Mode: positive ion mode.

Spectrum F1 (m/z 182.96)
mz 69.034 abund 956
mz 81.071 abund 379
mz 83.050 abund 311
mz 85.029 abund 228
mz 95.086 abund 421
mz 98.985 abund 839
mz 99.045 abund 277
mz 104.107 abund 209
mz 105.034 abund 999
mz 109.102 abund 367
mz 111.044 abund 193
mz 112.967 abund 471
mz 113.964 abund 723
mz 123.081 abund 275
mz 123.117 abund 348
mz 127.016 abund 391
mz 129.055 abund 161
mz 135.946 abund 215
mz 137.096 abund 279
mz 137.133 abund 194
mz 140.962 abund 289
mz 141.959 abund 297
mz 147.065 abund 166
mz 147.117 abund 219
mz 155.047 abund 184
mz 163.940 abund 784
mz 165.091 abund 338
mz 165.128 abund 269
No formula scored well. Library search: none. Retention time: 8 s.

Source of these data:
Species: Aspergillus aculeatus
MS platform: Q Exactive
Study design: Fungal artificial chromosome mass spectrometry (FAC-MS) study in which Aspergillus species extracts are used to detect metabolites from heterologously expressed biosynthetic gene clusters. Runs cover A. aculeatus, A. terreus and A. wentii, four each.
Project: FAC-MS A terreus
MassIVE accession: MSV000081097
